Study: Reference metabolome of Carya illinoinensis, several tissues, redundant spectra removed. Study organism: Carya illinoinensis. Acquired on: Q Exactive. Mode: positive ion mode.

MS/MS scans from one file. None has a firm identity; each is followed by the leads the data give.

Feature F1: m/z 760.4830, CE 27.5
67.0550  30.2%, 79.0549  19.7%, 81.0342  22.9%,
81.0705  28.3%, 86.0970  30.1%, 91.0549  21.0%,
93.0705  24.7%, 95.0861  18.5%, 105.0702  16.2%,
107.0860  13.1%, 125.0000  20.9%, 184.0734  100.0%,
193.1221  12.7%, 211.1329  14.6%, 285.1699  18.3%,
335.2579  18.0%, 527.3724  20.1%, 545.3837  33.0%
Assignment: Low-mass fragments fit 107.0860 C8H11+, 105.0702 C8H9+, 95.0861 C7H11+.

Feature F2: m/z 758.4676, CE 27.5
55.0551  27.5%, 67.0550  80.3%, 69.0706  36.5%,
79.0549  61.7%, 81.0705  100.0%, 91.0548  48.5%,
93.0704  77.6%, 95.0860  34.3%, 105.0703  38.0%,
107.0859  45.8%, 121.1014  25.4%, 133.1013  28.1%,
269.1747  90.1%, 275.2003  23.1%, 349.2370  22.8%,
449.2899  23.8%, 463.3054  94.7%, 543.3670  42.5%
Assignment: Tentative composition C39H68NO13+. Estimated probability 0.59.
Peak assignments: 463.3054: C27H43O6+; 449.2899: C26H41O6+; 349.2370: C21H33O4+; 275.2003: C18H27O2+; 269.1747: C15H25O4+; 133.1013: C10H13+; 121.1014: C9H13+; 107.0859: C8H11+; 105.0703: C8H9+; 95.0860: C7H11+; 93.0704: C7H9+; 91.0548: C7H7+; 81.0705: C6H9+; 79.0549: C6H7+; 69.0706: C5H9+; 67.0550: C5H7+; 55.0551: C4H7+

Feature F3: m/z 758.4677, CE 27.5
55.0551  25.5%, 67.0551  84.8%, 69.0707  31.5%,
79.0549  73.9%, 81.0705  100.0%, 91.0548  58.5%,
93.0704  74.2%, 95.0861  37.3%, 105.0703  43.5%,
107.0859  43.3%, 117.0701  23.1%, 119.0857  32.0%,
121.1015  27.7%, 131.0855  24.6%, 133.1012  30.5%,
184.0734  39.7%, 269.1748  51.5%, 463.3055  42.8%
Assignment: Low-mass fragments fit 133.1012 C10H13+, 131.0855 C10H11+, 121.1015 C9H13+, 119.0857 C9H11+, 117.0701 C9H9+, 107.0859 C8H11+, 105.0703 C8H9+, 95.0861 C7H11+, 93.0704 C7H9+.

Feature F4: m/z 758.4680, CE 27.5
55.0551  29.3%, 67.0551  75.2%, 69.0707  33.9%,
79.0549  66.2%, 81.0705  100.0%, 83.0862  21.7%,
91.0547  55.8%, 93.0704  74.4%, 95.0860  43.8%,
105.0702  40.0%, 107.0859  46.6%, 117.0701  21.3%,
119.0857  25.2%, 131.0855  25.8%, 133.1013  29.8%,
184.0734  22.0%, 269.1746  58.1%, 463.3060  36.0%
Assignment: Tentative composition C39H68NO13+. Estimated probability 0.59.
Peak assignments: 463.3060: C27H43O6+; 269.1746: C15H25O4+; 184.0734: C9H12O4+•; 133.1013: C10H13+; 131.0855: C10H11+; 119.0857: C9H11+; 117.0701: C9H9+; 107.0859: C8H11+; 105.0702: C8H9+; 95.0860: C7H11+; 93.0704: C7H9+; 91.0547: C7H7+; 83.0862: C6H11+; 81.0705: C6H9+; 79.0549: C6H7+; 69.0707: C5H9+; 67.0551: C5H7+; 55.0551: C4H7+

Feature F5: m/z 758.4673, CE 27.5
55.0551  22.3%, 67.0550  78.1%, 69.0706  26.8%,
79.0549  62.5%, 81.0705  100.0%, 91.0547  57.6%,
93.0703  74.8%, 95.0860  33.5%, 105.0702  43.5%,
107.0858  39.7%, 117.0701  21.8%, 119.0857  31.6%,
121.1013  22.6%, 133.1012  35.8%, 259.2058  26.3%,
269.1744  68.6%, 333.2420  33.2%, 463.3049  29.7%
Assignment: Tentative composition C39H68NO13+. Estimated probability 0.59.
Peak assignments: 463.3049: C27H43O6+; 333.2420: C21H33O3+; 269.1744: C15H25O4+; 259.2058: C18H27O+; 133.1012: C10H13+; 121.1013: C9H13+; 119.0857: C9H11+; 117.0701: C9H9+; 107.0858: C8H11+; 105.0702: C8H9+; 95.0860: C7H11+; 93.0703: C7H9+; 91.0547: C7H7+; 81.0705: C6H9+; 79.0549: C6H7+; 69.0706: C5H9+; 67.0550: C5H7+; 55.0551: C4H7+

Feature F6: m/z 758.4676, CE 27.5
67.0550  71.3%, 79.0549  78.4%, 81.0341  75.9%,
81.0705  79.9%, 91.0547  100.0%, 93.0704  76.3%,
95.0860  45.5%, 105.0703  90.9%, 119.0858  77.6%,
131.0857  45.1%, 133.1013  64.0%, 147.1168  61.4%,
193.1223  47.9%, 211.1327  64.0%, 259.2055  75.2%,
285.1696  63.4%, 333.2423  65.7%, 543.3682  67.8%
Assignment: C39H68NO13+; most likely C39H64O13 as [M+NH4]+. No structure assigned. Estimated probability 0.81.
Peak assignments: 333.2423: C21H33O3+; 285.1696: C15H25O5+; 259.2055: C18H27O+; 211.1327: C12H19O3+; 193.1223: C12H17O2+; 147.1168: C11H15+; 133.1013: C10H13+; 131.0857: C10H11+; 119.0858: C9H11+; 105.0703: C8H9+; 95.0860: C7H11+; 93.0704: C7H9+; 91.0547: C7H7+; 81.0705: C6H9+; 81.0341: C5H5O+; 79.0549: C6H7+; 67.0550: C5H7+

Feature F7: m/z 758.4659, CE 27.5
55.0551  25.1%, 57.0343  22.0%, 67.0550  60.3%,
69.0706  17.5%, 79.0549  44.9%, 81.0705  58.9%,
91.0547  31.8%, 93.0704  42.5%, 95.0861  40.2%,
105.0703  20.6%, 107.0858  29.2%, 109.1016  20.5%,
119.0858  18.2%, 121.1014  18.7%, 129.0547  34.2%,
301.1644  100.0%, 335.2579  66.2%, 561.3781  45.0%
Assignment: C39H68NO13+; most likely C39H64O13 as [M+NH4]+. No structure assigned. Estimated probability 0.75.
Peak assignments: 561.3781: C33H53O7+; 335.2579: C21H35O3+; 301.1644: C15H25O6+; 129.0547: C6H9O3+; 121.1014: C9H13+; 119.0858: C9H11+; 109.1016: C8H13+; 107.0858: C8H11+; 105.0703: C8H9+; 95.0861: C7H11+; 93.0704: C7H9+; 91.0547: C7H7+; 81.0705: C6H9+; 79.0549: C6H7+; 69.0706: C5H9+; 67.0550: C5H7+; 57.0343: C3H5O+; 55.0551: C4H7+

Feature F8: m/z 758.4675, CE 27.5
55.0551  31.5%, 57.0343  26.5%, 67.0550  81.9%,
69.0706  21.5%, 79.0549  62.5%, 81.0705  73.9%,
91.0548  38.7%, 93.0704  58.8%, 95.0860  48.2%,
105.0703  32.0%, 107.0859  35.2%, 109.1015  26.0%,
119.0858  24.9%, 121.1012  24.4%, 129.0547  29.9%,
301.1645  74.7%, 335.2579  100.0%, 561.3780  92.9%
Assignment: C39H68NO13+; most likely C39H64O13 as [M+NH4]+. No structure assigned. Estimated probability 0.75.
Peak assignments: 561.3780: C33H53O7+; 335.2579: C21H35O3+; 301.1645: C15H25O6+; 129.0547: C6H9O3+; 121.1012: C9H13+; 119.0858: C9H11+; 109.1015: C8H13+; 107.0859: C8H11+; 105.0703: C8H9+; 95.0860: C7H11+; 93.0704: C7H9+; 91.0548: C7H7+; 81.0705: C6H9+; 79.0549: C6H7+; 69.0706: C5H9+; 67.0550: C5H7+; 57.0343: C3H5O+; 55.0551: C4H7+

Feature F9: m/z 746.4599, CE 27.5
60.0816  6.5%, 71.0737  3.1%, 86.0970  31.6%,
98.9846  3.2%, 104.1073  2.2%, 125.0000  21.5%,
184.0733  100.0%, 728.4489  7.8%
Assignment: Tentatively the lipid PC 30:4;O3 (C38H68NO11P, [M+H]+). Estimated probability 0.56.
Peak assignments: 728.4489: C38H67NO10P+; 184.0733: C5H15NO4P+; 125.0000: C2H6O4P+; 86.0970: C5H12N+; 60.0816: C3H10N+

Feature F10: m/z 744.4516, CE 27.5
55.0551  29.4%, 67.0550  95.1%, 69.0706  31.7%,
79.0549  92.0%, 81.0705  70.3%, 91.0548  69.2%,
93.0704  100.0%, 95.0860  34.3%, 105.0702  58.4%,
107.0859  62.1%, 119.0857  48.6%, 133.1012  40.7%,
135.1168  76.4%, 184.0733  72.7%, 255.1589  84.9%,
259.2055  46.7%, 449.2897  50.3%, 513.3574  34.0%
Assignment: Low-mass fragments fit 135.1168 C10H15+, 133.1012 C10H13+, 119.0857 C9H11+, 107.0859 C8H11+, 105.0702 C8H9+, 95.0860 C7H11+, 93.0704 C7H9+, 91.0548 C7H7+. Often a marker: 91.0548 (benzyl or tropylium); isomers are possible.

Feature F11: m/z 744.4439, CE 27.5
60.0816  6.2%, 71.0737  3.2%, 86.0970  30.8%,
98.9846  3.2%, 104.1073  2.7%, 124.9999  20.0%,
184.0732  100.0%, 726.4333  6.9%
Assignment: Tentative formulas, best first: C38H67NO11P+ 0.82. The first would be C38H66NO11P as [M+H]+. If C38H67NO11P+: assigned ions: 726.4333 C38H65NO10P+, 184.0732 C5H15NO4P+, 124.9999 C2H6O4P+, 86.0970 C5H12N+, 60.0816 C3H10N+.

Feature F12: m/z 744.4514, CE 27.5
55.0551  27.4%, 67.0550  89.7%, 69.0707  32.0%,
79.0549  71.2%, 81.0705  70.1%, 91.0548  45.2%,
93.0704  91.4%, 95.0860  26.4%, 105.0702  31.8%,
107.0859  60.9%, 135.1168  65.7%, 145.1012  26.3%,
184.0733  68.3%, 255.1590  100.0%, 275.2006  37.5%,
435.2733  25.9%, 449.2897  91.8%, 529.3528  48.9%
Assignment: Tentative formulas, best first: C42H68NO6P2+ 0.11. Low-mass fragments fit 145.1012 C11H13+, 135.1168 C10H15+, 107.0859 C8H11+, 105.0702 C8H9+, 95.0860 C7H11+, 93.0704 C7H9+, 91.0548 C7H7+. Often a marker: 91.0548 (benzyl or tropylium); isomers are possible.

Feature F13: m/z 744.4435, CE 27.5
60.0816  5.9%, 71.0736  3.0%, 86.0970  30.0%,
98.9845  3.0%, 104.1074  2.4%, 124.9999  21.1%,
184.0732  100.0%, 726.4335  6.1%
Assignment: Tentative formulas, best first: C38H67NO11P+ 0.77. The first would be C38H66NO11P as [M+H]+. If C38H67NO11P+: fragments: 726.4335 C38H65NO10P+, 184.0732 C5H15NO4P+, 124.9999 C2H6O4P+, 86.0970 C5H12N+, 60.0816 C3H10N+.

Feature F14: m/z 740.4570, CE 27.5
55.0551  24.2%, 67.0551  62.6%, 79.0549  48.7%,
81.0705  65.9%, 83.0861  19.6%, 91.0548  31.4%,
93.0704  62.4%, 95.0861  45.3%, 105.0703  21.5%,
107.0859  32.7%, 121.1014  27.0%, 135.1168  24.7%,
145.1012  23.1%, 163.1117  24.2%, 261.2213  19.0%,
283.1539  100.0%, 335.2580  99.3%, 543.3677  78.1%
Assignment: Tentative composition C39H66NO12+. Estimated probability 0.64.
Peak assignments: 543.3677: C33H51O6+; 335.2580: C21H35O3+; 283.1539: C15H23O5+; 261.2213: C18H29O+; 163.1117: C11H15O+; 145.1012: C11H13+; 135.1168: C10H15+; 121.1014: C9H13+; 107.0859: C8H11+; 105.0703: C8H9+; 95.0861: C7H11+; 93.0704: C7H9+; 91.0548: C7H7+; 83.0861: C6H11+; 81.0705: C6H9+; 79.0549: C6H7+; 67.0551: C5H7+; 55.0551: C4H7+

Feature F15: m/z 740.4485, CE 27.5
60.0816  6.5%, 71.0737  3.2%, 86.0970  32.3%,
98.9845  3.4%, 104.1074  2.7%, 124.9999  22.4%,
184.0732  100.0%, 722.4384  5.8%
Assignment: Tentative formulas, best first: C39H67NO10P+ 0.81; C44H63NNaO7+ 0.18. The first would be C39H66NO10P as [M+H]+. If C39H67NO10P+: fragment formulas: 722.4384 C39H65NO9P+, 184.0732 C5H15NO4P+, 124.9999 C2H6O4P+, 86.0970 C5H12N+, 60.0816 C3H10N+.

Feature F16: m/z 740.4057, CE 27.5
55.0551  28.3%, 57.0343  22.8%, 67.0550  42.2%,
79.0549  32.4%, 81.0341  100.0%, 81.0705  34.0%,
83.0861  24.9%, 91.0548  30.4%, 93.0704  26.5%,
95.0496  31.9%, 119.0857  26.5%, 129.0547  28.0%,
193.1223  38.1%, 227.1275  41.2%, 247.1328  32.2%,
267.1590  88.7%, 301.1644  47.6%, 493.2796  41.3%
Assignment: Tentative composition C34H62NO16+. Estimated probability 0.56.
Peak assignments: 301.1644: C15H25O6+; 267.1590: C15H23O4+; 247.1328: C15H19O3+; 227.1275: C12H19O4+; 193.1223: C12H17O2+; 129.0547: C6H9O3+; 119.0857: C9H11+; 95.0496: C6H7O+; 93.0704: C7H9+; 91.0548: C7H7+; 83.0861: C6H11+; 81.0705: C6H9+; 81.0341: C5H5O+; 79.0549: C6H7+; 67.0550: C5H7+; 57.0343: C3H5O+; 55.0551: C4H7+

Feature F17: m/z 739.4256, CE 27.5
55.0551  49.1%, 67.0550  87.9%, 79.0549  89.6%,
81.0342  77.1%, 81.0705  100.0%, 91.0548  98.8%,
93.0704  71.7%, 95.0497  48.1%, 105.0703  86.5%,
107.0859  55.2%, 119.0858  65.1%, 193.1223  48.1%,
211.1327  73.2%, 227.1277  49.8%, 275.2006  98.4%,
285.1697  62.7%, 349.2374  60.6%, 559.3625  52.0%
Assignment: Tentative composition C39H63O13+. Estimated probability 0.55.
Peak assignments: 559.3625: C33H51O7+; 349.2374: C21H33O4+; 285.1697: C15H25O5+; 275.2006: C18H27O2+; 227.1277: C12H19O4+; 211.1327: C12H19O3+; 193.1223: C12H17O2+; 119.0858: C9H11+; 107.0859: C8H11+; 105.0703: C8H9+; 95.0497: C6H7O+; 93.0704: C7H9+; 91.0548: C7H7+; 81.0705: C6H9+; 81.0342: C5H5O+; 79.0549: C6H7+; 67.0550: C5H7+; 55.0551: C4H7+

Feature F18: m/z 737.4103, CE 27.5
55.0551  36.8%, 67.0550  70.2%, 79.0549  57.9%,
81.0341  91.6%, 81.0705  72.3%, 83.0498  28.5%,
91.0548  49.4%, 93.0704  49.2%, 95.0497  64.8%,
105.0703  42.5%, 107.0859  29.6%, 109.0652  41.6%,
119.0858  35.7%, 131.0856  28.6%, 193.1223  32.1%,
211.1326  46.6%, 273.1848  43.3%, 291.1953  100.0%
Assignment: Tentative composition C39H61O13+. Estimated probability 0.89.
Peak assignments: 291.1953: C18H27O3+; 273.1848: C18H25O2+; 211.1326: C12H19O3+; 193.1223: C12H17O2+; 131.0856: C10H11+; 119.0858: C9H11+; 109.0652: C7H9O+; 107.0859: C8H11+; 105.0703: C8H9+; 95.0497: C6H7O+; 93.0704: C7H9+; 91.0548: C7H7+; 83.0498: C5H7O+; 81.0705: C6H9+; 81.0341: C5H5O+; 79.0549: C6H7+; 67.0550: C5H7+; 55.0551: C4H7+

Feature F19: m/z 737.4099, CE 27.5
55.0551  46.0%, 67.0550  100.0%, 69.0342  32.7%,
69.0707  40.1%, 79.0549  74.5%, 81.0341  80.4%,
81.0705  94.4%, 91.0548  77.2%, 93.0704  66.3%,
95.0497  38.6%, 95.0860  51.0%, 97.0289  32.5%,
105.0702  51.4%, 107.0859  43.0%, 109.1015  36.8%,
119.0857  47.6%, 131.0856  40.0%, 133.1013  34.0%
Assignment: Tentative composition C39H61O13+. Estimated probability 0.89.
Peak assignments: 133.1013: C10H13+; 131.0856: C10H11+; 119.0857: C9H11+; 109.1015: C8H13+; 107.0859: C8H11+; 105.0702: C8H9+; 97.0289: C5H5O2+; 95.0860: C7H11+; 95.0497: C6H7O+; 93.0704: C7H9+; 91.0548: C7H7+; 81.0705: C6H9+; 81.0341: C5H5O+; 79.0549: C6H7+; 69.0707: C5H9+; 69.0342: C4H5O+; 67.0550: C5H7+; 55.0551: C4H7+

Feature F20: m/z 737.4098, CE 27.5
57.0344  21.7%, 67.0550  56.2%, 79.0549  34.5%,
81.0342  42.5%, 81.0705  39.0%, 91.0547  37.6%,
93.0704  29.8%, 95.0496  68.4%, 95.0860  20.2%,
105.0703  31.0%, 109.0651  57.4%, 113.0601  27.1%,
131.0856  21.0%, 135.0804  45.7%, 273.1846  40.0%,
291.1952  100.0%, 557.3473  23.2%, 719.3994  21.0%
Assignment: Tentative composition C39H61O13+. Estimated probability 0.89.
Peak assignments: 719.3994: C39H59O12+; 557.3473: C33H49O7+; 291.1952: C18H27O3+; 273.1846: C18H25O2+; 135.0804: C9H11O+; 131.0856: C10H11+; 113.0601: C6H9O2+; 109.0651: C7H9O+; 105.0703: C8H9+; 95.0860: C7H11+; 95.0496: C6H7O+; 93.0704: C7H9+; 91.0547: C7H7+; 81.0705: C6H9+; 81.0342: C5H5O+; 79.0549: C6H7+; 67.0550: C5H7+; 57.0344: C3H5O+

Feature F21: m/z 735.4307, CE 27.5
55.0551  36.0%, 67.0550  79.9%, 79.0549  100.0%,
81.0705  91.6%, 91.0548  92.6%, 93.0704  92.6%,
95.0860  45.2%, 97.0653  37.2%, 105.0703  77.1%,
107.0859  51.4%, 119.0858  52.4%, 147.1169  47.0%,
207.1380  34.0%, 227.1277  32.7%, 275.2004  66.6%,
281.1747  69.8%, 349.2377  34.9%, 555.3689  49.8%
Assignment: Mass differences fit C6H12O6 to 555.3689. Low-mass fragments fit 147.1169 C11H15+, 119.0858 C9H11+, 107.0859 C8H11+, 105.0703 C8H9+, 97.0653 C6H9O+, 95.0860 C7H11+, 93.0704 C7H9+, 91.0548 C7H7+. Often a marker: 91.0548 (benzyl or tropylium); isomers are possible.

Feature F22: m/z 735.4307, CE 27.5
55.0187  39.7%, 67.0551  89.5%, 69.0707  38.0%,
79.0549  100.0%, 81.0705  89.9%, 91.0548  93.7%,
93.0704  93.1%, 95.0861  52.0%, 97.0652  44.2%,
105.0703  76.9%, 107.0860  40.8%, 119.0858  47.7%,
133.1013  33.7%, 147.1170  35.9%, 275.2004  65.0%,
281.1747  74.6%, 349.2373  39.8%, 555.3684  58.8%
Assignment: Mass differences fit C6H12O6 to 555.3684. Low-mass fragments fit 147.1170 C11H15+, 133.1013 C10H13+, 119.0858 C9H11+, 107.0860 C8H11+, 105.0703 C8H9+, 97.0652 C6H9O+, 95.0861 C7H11+, 93.0704 C7H9+, 91.0548 C7H7+. Often a marker: 91.0548 (benzyl or tropylium); isomers are possible.

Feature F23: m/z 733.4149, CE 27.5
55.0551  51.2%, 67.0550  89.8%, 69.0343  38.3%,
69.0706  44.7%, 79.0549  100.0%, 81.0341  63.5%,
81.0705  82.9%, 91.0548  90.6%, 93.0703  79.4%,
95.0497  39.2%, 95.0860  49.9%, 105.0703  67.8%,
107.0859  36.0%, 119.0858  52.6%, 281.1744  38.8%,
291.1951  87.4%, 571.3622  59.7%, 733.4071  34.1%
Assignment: Mass differences fit C6H10O5 to 571.3622. Low-mass fragments fit 119.0858 C9H11+, 107.0859 C8H11+, 105.0703 C8H9+, 95.0860 C7H11+, 95.0497 C6H7O+, 93.0703 C7H9+, 91.0548 C7H7+. Often a marker: 91.0548 (benzyl or tropylium); isomers are possible.

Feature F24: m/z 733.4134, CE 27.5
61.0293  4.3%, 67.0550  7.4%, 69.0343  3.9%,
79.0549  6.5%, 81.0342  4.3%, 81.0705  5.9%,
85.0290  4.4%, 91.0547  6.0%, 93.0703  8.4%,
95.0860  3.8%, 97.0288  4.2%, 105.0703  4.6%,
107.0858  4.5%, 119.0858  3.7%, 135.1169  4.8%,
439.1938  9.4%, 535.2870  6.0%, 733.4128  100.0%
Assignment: C38H62NaO12+; most likely C38H62O12 as [M+Na]+. No structure assigned. Estimated probability 0.84.
Peak assignments: 733.4128: C38H62NaO12+ precursor; 535.2870: C27H44NaO9+; 439.1938: C20H32NaO9+; 135.1169: C10H15+; 119.0858: C9H11+; 107.0858: C8H11+; 105.0703: C8H9+; 97.0288: C5H5O2+; 95.0860: C7H11+; 93.0703: C7H9+; 91.0547: C7H7+; 85.0290: C4H5O2+; 81.0705: C6H9+; 81.0342: C5H5O+; 79.0549: C6H7+; 69.0343: C4H5O+; 67.0550: C5H7+; 61.0293: C2H5O2+

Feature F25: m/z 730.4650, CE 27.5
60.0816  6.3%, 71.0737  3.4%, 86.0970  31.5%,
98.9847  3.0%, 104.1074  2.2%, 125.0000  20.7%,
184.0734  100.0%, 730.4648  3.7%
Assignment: Probably PC 30:4;O2, C38H69NO10P, as [M]+. Estimated probability 0.86.
Peak assignments: 730.4648: C38H69NO10P+ precursor; 184.0734: C5H15NO4P+; 125.0000: C2H6O4P+; 86.0970: C5H12N+; 60.0816: C3H10N+
